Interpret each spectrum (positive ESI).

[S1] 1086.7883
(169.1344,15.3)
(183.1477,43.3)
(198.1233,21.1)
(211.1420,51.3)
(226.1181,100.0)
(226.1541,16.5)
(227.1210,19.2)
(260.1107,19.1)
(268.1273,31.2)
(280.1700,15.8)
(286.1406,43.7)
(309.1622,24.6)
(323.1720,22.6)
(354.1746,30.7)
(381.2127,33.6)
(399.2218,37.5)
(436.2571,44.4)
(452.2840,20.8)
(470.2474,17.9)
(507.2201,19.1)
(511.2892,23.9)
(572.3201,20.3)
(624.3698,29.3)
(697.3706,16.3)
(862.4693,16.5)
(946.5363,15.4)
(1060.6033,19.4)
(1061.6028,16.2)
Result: Low-mass fragments fit 169.1344 C9H17N2O+. Formula: undetermined. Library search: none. Retention 5.3 min.

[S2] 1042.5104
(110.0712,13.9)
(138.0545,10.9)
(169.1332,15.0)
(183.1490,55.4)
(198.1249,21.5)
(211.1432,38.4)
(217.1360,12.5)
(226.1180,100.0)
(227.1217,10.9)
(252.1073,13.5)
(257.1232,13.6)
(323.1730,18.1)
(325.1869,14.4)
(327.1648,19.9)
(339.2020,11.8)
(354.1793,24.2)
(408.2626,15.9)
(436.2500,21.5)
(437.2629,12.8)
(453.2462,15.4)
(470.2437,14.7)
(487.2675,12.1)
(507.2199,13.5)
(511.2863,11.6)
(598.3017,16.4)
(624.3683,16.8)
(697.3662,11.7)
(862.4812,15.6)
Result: Low-mass fragments fit 110.0712 C5H8N3+. Formula: undetermined. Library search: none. Retention 5.1 min.

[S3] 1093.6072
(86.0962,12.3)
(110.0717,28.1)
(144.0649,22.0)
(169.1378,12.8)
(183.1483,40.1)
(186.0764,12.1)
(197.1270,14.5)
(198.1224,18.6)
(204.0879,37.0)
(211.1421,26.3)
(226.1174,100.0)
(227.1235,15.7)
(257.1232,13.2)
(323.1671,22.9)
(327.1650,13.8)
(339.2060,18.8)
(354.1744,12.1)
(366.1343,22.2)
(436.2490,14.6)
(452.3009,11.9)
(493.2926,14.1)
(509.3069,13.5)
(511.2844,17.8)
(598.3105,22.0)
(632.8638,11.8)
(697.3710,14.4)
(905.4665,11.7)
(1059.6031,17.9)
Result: Low-mass fragments fit 144.0649 C6H10NO3+, 86.0962 C5H12N+. Formula: undetermined. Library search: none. Retention 5.0 min.

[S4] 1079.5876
(110.0709,29.2) C5H8N3+
(129.1025,16.2) C6H13N2O+
(159.0896,18.3)
(169.1335,29.7) C9H17N2O+
(183.1481,38.4)
(198.1240,24.8) C9H16N3O2+
(211.1440,62.6) C11H19N2O2+
(226.1182,100.0) C10H16N3O3+
(227.1213,16.8)
(312.1907,17.5)
(323.1718,22.9)
(327.1682,18.8)
(339.2007,20.2)
(354.1758,29.9)
(436.2523,30.6)
(453.2471,24.8)
(470.2388,28.0)
(507.2278,33.0)
(511.2806,16.9)
(512.2928,15.2)
(533.3090,19.1)
(624.3694,18.0)
(626.3856,19.4)
(631.3692,16.5)
(640.3712,22.8)
(640.8787,21.4)
(697.3581,20.4)
(753.4408,21.2)
Result: Ion formula probably C51H83N8O17+. Retention 5.1 min.

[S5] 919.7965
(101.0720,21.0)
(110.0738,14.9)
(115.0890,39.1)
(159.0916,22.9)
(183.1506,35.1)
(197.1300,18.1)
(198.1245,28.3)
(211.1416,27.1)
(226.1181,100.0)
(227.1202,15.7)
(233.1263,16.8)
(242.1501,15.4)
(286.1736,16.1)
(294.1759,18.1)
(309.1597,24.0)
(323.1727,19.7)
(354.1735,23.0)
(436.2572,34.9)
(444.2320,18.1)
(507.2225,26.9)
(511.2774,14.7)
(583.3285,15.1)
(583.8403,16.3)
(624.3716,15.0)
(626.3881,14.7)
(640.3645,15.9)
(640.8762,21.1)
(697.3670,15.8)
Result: Low-mass fragments fit 159.0916 C10H11N2+, 101.0720 C4H9N2O+. Often a marker: 159.0916 (tryptophan immonium); isomers are possible. Formula: undetermined. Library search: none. Retention 5.6 min.

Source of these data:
Source: Homo sapiens
Mass spectrometer: maXis
Method: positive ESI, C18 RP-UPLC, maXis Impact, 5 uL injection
Clinical group: healthy
Extract: methanol-water (4:1)
Material: breast milk
MassIVE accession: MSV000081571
